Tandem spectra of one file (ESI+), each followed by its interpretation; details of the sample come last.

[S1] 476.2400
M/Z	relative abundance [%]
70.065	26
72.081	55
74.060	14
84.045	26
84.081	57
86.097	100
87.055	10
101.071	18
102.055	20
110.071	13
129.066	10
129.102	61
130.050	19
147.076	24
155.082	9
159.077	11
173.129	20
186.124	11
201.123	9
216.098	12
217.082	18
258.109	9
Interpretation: Tentative formulas, best first: C24H34N3O7+ (100% of fragment height). Low-mass fragments fit 173.129 C8H17N2O2+, 159.077 C6H11N2O3+, 155.082 C7H11N2O2+, 147.076 C5H11N2O3+, 130.050 C5H8NO3+, 129.066 C5H9N2O2+, 110.071 C5H8N3+, 102.055 C4H8NO2+, 101.071 C4H9N2O+, 87.055 C3H7N2O+, 86.097 C5H12N+, 84.081 C5H10N+, 84.045 C4H6NO+, 74.060 C3H8NO+, 72.081 C4H10N+, 70.065 C4H8N+. Commonly read as 86.097 (leucine or isoleucine immonium), 84.081 (lysine or pipecolate immonium), 84.045 (glutamate or glutamine fragment), though other structures fit. Elutes at 0.5 min.

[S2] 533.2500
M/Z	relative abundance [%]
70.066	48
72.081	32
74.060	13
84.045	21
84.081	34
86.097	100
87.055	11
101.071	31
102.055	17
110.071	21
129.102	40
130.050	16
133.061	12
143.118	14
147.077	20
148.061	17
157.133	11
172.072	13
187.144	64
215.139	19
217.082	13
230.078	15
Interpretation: Low-mass fragments fit 148.061 C5H10NO4+, 147.077 C5H11N2O3+, 143.118 C7H15N2O+, 130.050 C5H8NO3+, 110.071 C5H8N3+, 102.055 C4H8NO2+, 101.071 C4H9N2O+, 87.055 C3H7N2O+, 86.097 C5H12N+, 84.081 C5H10N+, 84.045 C4H6NO+, 74.060 C3H8NO+, 72.081 C4H10N+, 70.066 C4H8N+. Commonly read as 110.071 (histidine immonium), 86.097 (leucine or isoleucine immonium), 84.081 (lysine or pipecolate immonium), though other structures fit. Elutes at 0.5 min.

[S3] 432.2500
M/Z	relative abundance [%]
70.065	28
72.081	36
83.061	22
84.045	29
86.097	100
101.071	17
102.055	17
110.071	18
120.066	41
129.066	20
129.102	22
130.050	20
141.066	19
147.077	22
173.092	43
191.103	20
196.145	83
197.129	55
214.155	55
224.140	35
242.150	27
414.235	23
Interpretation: Tentative formulas, best first: C23H34N3O5+ (96% of fragment height). Low-mass fragments fit 173.092 C7H13N2O3+, 147.077 C5H11N2O3+, 141.066 C6H9N2O2+, 130.050 C5H8NO3+, 129.066 C5H9N2O2+, 120.066 C4H10NO3+, 110.071 C5H8N3+, 102.055 C4H8NO2+, 101.071 C4H9N2O+, 86.097 C5H12N+, 84.045 C4H6NO+, 83.061 C4H7N2+, 72.081 C4H10N+, 70.065 C4H8N+. Commonly read as 110.071 (histidine immonium), 86.097 (leucine or isoleucine immonium), 84.045 (glutamate or glutamine fragment), though other structures fit. Elutes at 0.5 min.

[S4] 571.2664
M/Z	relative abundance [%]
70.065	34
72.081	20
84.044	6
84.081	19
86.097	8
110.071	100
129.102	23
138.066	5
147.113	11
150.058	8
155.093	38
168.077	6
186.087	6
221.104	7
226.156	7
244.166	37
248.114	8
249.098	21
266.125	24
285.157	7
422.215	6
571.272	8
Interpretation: Likely CSCCC(NC(=O)C(NC(=O)CNC(=O)C(CCC(N)=O)NC(=O)C(N)Cc1cnc[nH]1)C(C)C)C(=O)O or a close isomer (C23H38N8O7S, [M+H]+). (p = 0.72). Elutes at 0.5 min.
Peaks:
  70.065 C4H8N+
  72.081 C4H10N+
  84.044 C4H6NO+
  84.081 C5H10N+
  86.097 C5H12N+
  110.071 C5H8N3+
  138.066 C6H8N3O+
  147.113 C6H15N2O2+
  150.058 C5H12NO2S+
  155.093 C6H11N4O+
  168.077 C7H10N3O2+
  186.087 C7H12N3O3+
  221.104 C10H13N4O2+
  226.156 C11H20N3O2+
  244.166 C11H22N3O3+
  248.114 C11H14N5O2+
  422.215 C18H28N7O5+
  571.272 precursor
Possible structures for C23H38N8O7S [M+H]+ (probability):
  0.72 CSCCC(NC(=O)C(NC(=O)CNC(=O)C(CCC(N)=O)NC(=O)C(N)Cc1cnc[nH]1)C(C)C)C(=O)O
  0.28 not listed

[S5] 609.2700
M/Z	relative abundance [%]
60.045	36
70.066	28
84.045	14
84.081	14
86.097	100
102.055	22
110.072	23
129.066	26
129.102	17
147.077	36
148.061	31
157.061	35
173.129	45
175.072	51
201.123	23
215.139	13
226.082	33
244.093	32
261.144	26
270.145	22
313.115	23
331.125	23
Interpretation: Ion C23H41N6O13+, likely [M+H]+ of C23H40N6O13; structure open. (p = 0.88). Elutes at 0.5 min.
Peaks:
  60.045 C2H6NO+
  70.066 C4H8N+
  84.045 C4H6NO+
  84.081 C5H10N+
  86.097 C5H12N+
  102.055 C4H8NO2+
  110.072 C5H8N3+
  129.066 C5H9N2O2+
  147.077 C5H11N2O3+
  148.061 C5H10NO4+
  157.061 C6H9N2O3+
  173.129 C8H17N2O2+
  175.072 C6H11N2O4+
  201.123 C9H17N2O3+
  215.139 C10H19N2O3+
  226.082 C9H12N3O4+
  244.093 C9H14N3O5+
  261.144 C11H21N2O5+
  270.145 C12H20N3O4+
  313.115 C12H17N4O6+
  331.125 C12H19N4O7+
Possible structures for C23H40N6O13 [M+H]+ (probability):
  0.16 CC(C)CC(NC(=O)C(CO)NC(=O)C(CO)NC(=O)C(CO)NC(=O)C(N)CO)C(=O)NC(CCC(=O)O)C(=O)O (in silico)
  0.84 not listed

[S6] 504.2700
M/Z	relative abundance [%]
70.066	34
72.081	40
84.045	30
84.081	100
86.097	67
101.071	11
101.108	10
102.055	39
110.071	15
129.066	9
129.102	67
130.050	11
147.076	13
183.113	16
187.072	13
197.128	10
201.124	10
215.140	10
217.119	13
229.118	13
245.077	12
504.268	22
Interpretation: Tentative formulas, best first: C26H38N3O7+ (100% of fragment height). Low-mass fragments fit 147.076 C5H11N2O3+, 130.050 C5H8NO3+, 129.066 C5H9N2O2+, 110.071 C5H8N3+, 102.055 C4H8NO2+, 101.108 C5H13N2+, 101.071 C4H9N2O+, 86.097 C5H12N+, 84.081 C5H10N+, 84.045 C4H6NO+, 72.081 C4H10N+, 70.066 C4H8N+. Commonly read as 110.071 (histidine immonium), 86.097 (leucine or isoleucine immonium), 84.081 (lysine or pipecolate immonium), though other structures fit. Elutes at 0.6 min.

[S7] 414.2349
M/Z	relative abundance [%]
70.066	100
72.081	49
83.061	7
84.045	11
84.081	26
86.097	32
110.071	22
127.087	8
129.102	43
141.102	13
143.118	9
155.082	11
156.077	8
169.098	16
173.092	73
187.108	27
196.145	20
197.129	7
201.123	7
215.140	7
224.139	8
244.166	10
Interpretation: Ion formula probably C18H32N5O6+. (p = 0.69). Elutes at 0.6 min.
Peaks:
  70.066 C4H8N+
  72.081 C4H10N+
  83.061 C4H7N2+
  84.045 C4H6NO+
  84.081 C5H10N+
  86.097 C5H12N+
  110.071 C5H8N3+
  127.087 C6H11N2O+
  141.102 C7H13N2O+
  143.118 C7H15N2O+
  155.082 C7H11N2O2+
  156.077 C6H10N3O2+
  169.098 C8H13N2O2+
  173.092 C7H13N2O3+
  187.108 C8H15N2O3+
  196.145 C10H18N3O+
  197.129 C10H17N2O2+
  201.123 C9H17N2O3+
  215.140 C10H19N2O3+
  224.139 C11H18N3O2+
  244.166 C11H22N3O3+

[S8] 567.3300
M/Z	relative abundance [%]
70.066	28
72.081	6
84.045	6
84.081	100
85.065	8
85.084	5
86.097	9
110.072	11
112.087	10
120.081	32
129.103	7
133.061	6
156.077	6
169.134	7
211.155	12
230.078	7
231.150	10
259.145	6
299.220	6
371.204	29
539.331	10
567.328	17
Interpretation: Low-mass fragments fit 169.134 C9H17N2O+, 156.077 C6H10N3O2+, 120.081 C8H10N+, 112.087 C5H10N3+, 110.072 C5H8N3+, 86.097 C5H12N+, 85.065 C5H9O+, 84.081 C5H10N+, 84.045 C4H6NO+, 72.081 C4H10N+, 70.066 C4H8N+. Commonly read as 120.081 (phenylalanine immonium), 84.081 (lysine or pipecolate immonium), 70.066 (proline immonium), though other structures fit. Elutes at 0.6 min.

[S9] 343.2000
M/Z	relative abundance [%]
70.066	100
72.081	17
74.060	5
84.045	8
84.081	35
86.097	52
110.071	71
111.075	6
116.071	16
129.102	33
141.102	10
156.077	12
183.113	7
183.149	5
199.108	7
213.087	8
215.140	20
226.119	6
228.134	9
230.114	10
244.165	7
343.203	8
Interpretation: Low-mass fragments fit 141.102 C7H13N2O+, 116.071 C5H10NO2+, 110.071 C5H8N3+, 86.097 C5H12N+, 84.081 C5H10N+, 84.045 C4H6NO+, 72.081 C4H10N+, 70.066 C4H8N+. Commonly read as 110.071 (histidine immonium), 86.097 (leucine or isoleucine immonium), 84.081 (lysine or pipecolate immonium), though other structures fit. Elutes at 0.6 min.

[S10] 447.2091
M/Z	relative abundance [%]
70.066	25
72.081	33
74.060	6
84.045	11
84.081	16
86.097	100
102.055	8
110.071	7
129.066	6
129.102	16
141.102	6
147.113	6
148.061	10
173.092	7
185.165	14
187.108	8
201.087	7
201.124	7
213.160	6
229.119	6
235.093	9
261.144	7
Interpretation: Ion formula probably C18H31N4O9+. (p = 0.58). Elutes at 0.6 min.
Peaks:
  70.066 C4H8N+
  72.081 C4H10N+
  74.060 C3H8NO+
  84.045 C4H6NO+
  84.081 C5H10N+
  86.097 C5H12N+
  102.055 C4H8NO2+
  110.071 C5H8N3+
  129.066 C5H9N2O2+
  141.102 C7H13N2O+
  147.113 C6H15N2O2+
  148.061 C5H10NO4+
  173.092 C7H13N2O3+
  185.165 C10H21N2O+
  187.108 C8H15N2O3+
  201.087 C8H13N2O4+
  201.124 C9H17N2O3+
  213.160 C11H21N2O2+
  229.119 C10H17N2O4+
  235.093 C8H15N2O6+
  261.144 C11H21N2O5+

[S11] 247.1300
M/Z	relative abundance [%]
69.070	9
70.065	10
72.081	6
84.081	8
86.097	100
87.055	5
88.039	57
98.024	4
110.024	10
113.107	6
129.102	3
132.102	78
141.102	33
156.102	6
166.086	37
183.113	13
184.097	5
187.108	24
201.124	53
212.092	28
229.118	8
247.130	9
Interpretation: Ion formula probably C10H19N2O5+. This scan alone may not settle the call. (p = 0.65). Elutes at 0.6 min.
Peaks:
  69.070 C5H9+
  70.065 C4H8N+
  72.081 C4H10N+
  84.081 C5H10N+
  86.097 C5H12N+
  87.055 C3H7N2O+
  88.039 C3H6NO2+
  98.024 C4H4NO2+
  110.024 C5H4NO2+
  113.107 C6H13N2+
  132.102 C6H14NO2+
  141.102 C7H13N2O+
  156.102 C8H14NO2+
  166.086 C9H12NO2+
  183.113 C9H15N2O2+
  184.097 C9H14NO3+
  187.108 C8H15N2O3+
  201.124 C9H17N2O3+
  212.092 C10H14NO4+
  229.118 C10H17N2O4+
  247.130 precursor
Possible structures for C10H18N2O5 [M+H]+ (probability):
  0.16 aspartylleucine, CC(C)CC(NC(=O)C(N)CC(=O)O)C(=O)O
  0.13 Asp-Ile, CCC(C)C(NC(=O)C(N)CC(=O)O)C(=O)O
  0.71 not listed

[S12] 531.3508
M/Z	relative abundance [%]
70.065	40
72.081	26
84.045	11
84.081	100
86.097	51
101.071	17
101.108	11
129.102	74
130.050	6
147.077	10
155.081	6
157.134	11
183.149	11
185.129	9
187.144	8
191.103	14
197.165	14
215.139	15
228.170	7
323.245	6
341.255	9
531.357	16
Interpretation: Ion C24H47N6O7+, likely [M+H]+ of C24H46N6O7; structure open. (p = 0.80). Elutes at 0.6 min.
Peaks:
  70.065 C4H8N+
  72.081 C4H10N+
  84.045 C4H6NO+
  84.081 C5H10N+
  86.097 C5H12N+
  101.071 C4H9N2O+
  101.108 C5H13N2+
  130.050 C5H8NO3+
  147.077 C5H11N2O3+
  155.081 C7H11N2O2+
  157.134 C8H17N2O+
  183.149 C10H19N2O+
  185.129 C9H17N2O2+
  187.144 C9H19N2O2+
  191.103 C7H15N2O4+
  197.165 C11H21N2O+
  215.139 C10H19N2O3+
  323.245 C17H31N4O2+
  341.255 C17H33N4O3+
  531.357 precursor

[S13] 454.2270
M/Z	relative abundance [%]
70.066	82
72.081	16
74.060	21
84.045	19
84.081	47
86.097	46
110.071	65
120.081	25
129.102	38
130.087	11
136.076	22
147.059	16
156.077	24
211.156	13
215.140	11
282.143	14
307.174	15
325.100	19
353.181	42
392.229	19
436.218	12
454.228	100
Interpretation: Ion formula probably C18H33N5NaO7+. (p = 0.63). Elutes at 0.6 min.
Peaks:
  70.066 C4H8N+
  72.081 C4H10N+
  74.060 C3H8NO+
  84.045 C4H6NO+
  84.081 C5H10N+
  86.097 C5H12N+
  110.071 C5H8N3+
  120.081 C8H10N+
  130.087 C6H12NO2+
  136.076 C8H10NO+
  156.077 C6H10N3O2+
  211.156 C10H19N4O+
  215.140 C10H19N2O3+
  282.143 C11H21N3NaO4+
  353.181 C14H26N4NaO5+
  436.218 C18H31N5NaO6+
  454.228 precursor
Possible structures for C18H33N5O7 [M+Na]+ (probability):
  0.09 CC(C)CC(NC(=O)C(N)CCC(N)=O)C(=O)NC(C)C(=O)NC(C(=O)O)C(C)O (in silico)
  0.04 CCC(C)C(NC(=O)C(N)CCC(N)=O)C(=O)NC(C)C(=O)NC(C(=O)O)C(C)O (in silico)
  0.87 not listed

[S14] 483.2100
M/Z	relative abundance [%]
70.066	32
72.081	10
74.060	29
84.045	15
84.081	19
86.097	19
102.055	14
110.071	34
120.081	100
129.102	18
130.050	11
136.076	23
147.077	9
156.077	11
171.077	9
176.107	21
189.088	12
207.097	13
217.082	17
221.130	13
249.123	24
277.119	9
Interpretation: Ion C21H31N4O9+, likely [M+H]+ of C21H30N4O9; structure open. Likely class: Polypeptides. (p = 0.89). Elutes at 0.6 min.
Peaks:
  70.066 C4H8N+
  72.081 C4H10N+
  74.060 C3H8NO+
  84.045 C4H6NO+
  84.081 C5H10N+
  86.097 C5H12N+
  102.055 C4H8NO2+
  110.071 C5H8N3+
  120.081 C8H10N+
  130.050 C5H8NO3+
  136.076 C8H10NO+
  147.077 C5H11N2O3+
  156.077 C6H10N3O2+
  171.077 C7H11N2O3+
  176.107 C11H14NO+
  189.088 C7H13N2O4+
  207.097 C7H15N2O5+
  217.082 C8H13N2O5+
  221.130 C12H17N2O2+
  249.123 C13H17N2O3+
  277.119 C14H17N2O4+
Possible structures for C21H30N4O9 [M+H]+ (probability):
  0.09 CC(O)C(NC(=O)C(CCC(=O)O)NC(=O)C(N)Cc1ccccc1)C(=O)NC(CO)C(=O)O (in silico)
  0.05 CC(O)C(NC(=O)C(N)Cc1ccccc1)C(=O)NC(CCC(=O)O)C(=O)NC(CO)C(=O)O (in silico)
  0.86 not listed

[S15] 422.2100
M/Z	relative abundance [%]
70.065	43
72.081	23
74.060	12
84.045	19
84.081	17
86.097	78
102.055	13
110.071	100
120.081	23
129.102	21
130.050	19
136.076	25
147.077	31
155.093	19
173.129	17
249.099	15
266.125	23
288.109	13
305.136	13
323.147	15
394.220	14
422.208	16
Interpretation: Low-mass fragments fit 173.129 C8H17N2O2+, 155.093 C6H11N4O+, 147.077 C5H11N2O3+, 136.076 C8H10NO+, 130.050 C5H8NO3+, 120.081 C8H10N+, 110.071 C5H8N3+, 102.055 C4H8NO2+, 86.097 C5H12N+, 84.081 C5H10N+, 84.045 C4H6NO+, 74.060 C3H8NO+, 72.081 C4H10N+, 70.065 C4H8N+. Commonly read as 136.076 (tyrosine immonium), 120.081 (phenylalanine immonium), 110.071 (histidine immonium), though other structures fit. Elutes at 0.6 min.

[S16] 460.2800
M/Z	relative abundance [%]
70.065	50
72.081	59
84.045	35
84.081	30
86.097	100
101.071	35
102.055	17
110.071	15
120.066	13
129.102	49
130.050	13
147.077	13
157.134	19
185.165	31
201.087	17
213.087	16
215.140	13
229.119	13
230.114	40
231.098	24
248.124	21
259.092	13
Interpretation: Ion formula probably C21H44NNaO6P+. This spectrum alone may not be enough to confirm it. Elutes at 0.6 min.

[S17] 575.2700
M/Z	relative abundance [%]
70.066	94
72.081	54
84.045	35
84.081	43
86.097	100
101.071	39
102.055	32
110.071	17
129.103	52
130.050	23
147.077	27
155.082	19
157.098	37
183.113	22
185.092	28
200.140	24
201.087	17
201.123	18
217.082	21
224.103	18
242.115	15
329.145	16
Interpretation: Low-mass fragments fit 157.098 C7H13N2O2+, 155.082 C7H11N2O2+, 147.077 C5H11N2O3+, 130.050 C5H8NO3+, 110.071 C5H8N3+, 102.055 C4H8NO2+, 101.071 C4H9N2O+, 86.097 C5H12N+, 84.081 C5H10N+, 84.045 C4H6NO+, 72.081 C4H10N+, 70.066 C4H8N+. Commonly read as 110.071 (histidine immonium), 86.097 (leucine or isoleucine immonium), 84.081 (lysine or pipecolate immonium), though other structures fit. Elutes at 0.6 min.

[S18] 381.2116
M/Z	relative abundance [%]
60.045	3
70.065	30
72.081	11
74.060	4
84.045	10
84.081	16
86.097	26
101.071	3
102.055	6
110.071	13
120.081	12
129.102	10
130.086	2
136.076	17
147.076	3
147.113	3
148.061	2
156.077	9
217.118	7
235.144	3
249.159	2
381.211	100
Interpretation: Low-mass fragments fit 156.077 C6H10N3O2+, 148.061 C5H10NO4+, 147.113 C6H15N2O2+, 147.076 C5H11N2O3+, 136.076 C8H10NO+, 130.086 C6H12NO2+, 120.081 C8H10N+, 110.071 C5H8N3+, 102.055 C4H8NO2+, 101.071 C4H9N2O+, 86.097 C5H12N+, 84.081 C5H10N+, 84.045 C4H6NO+, 74.060 C3H8NO+, 72.081 C4H10N+, 70.065 C4H8N+, 60.045 C2H6NO+. Commonly read as 136.076 (tyrosine immonium), 120.081 (phenylalanine immonium), 110.071 (histidine immonium), though other structures fit. Elutes at 0.6 min.

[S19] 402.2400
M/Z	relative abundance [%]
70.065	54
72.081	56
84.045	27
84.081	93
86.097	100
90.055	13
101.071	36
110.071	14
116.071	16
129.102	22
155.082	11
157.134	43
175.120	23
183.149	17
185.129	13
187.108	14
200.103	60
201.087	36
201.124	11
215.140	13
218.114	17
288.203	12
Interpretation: Low-mass fragments fit 157.134 C8H17N2O+, 155.082 C7H11N2O2+, 116.071 C5H10NO2+, 110.071 C5H8N3+, 101.071 C4H9N2O+, 90.055 C3H8NO2+, 86.097 C5H12N+, 84.081 C5H10N+, 84.045 C4H6NO+, 72.081 C4H10N+, 70.065 C4H8N+. Commonly read as 86.097 (leucine or isoleucine immonium), 84.081 (lysine or pipecolate immonium), 84.045 (glutamate or glutamine fragment), though other structures fit. Elutes at 0.6 min.

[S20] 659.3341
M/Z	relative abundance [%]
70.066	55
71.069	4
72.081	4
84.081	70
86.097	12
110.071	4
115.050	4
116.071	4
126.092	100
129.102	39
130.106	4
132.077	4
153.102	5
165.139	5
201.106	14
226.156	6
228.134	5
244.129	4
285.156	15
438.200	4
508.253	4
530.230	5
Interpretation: Ion formula probably C27H47N8O11+. This scan alone may not settle the call. (p = 0.62). Elutes at 0.6 min.
Peaks:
  70.066 C4H8N+
  84.081 C5H10N+
  86.097 C5H12N+
  110.071 C5H8N3+
  115.050 C4H7N2O2+
  116.071 C5H10NO2+
  126.092 C7H12NO+
  132.077 C4H10N3O2+
  153.102 C8H13N2O+
  165.139 C10H17N2+
  226.156 C11H20N3O2+
  228.134 C10H18N3O3+
  244.129 C10H18N3O4+

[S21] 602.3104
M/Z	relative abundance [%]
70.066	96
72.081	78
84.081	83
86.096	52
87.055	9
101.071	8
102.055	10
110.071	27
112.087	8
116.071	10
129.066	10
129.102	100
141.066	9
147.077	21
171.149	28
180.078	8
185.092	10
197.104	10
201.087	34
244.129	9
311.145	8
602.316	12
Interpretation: Ion formula probably C28H48N3O9S+. This spectrum alone may not be enough to confirm it. (p = 0.63). Elutes at 0.6 min.
Peaks:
  70.066 C4H8N+
  72.081 C4H10N+
  84.081 C5H10N+
  86.096 C5H12N+
  87.055 C3H7N2O+
  101.071 C4H9N2O+
  102.055 C4H8NO2+
  110.071 C5H8N3+
  112.087 C5H10N3+
  116.071 C5H10NO2+
  129.066 C5H9N2O2+
  141.066 C6H9N2O2+
  147.077 C5H11N2O3+
  171.149 C9H19N2O+
  180.078 C8H10N3O2+
  185.092 C8H13N2O3+
  201.087 C8H13N2O4+
  244.129 C10H18N3O4+
  602.316 precursor

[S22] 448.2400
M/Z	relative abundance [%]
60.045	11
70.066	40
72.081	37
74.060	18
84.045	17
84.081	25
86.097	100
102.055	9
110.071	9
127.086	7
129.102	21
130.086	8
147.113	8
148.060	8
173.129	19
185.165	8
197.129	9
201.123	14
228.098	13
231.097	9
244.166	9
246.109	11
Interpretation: Tentative formulas, best first: C18H34N5O8+ (100% of fragment height). Low-mass fragments fit 173.129 C8H17N2O2+, 147.113 C6H15N2O2+, 130.086 C6H12NO2+, 127.086 C6H11N2O+, 110.071 C5H8N3+, 102.055 C4H8NO2+, 86.097 C5H12N+, 84.081 C5H10N+, 84.045 C4H6NO+, 74.060 C3H8NO+, 72.081 C4H10N+, 70.066 C4H8N+, 60.045 C2H6NO+. Commonly read as 86.097 (leucine or isoleucine immonium), 84.081 (lysine or pipecolate immonium), 84.045 (glutamate or glutamine fragment), though other structures fit. Elutes at 0.6 min.

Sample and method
Organism: Mus musculus
Acquired on: Q Exactive
Preparation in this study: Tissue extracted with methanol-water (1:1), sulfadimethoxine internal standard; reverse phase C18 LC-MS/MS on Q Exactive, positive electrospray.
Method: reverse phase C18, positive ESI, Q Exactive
Extract: methanol-water (1:1)
Data set: ABX 3D Mouse Plates 1-16
Tags: 3DMouse
Repository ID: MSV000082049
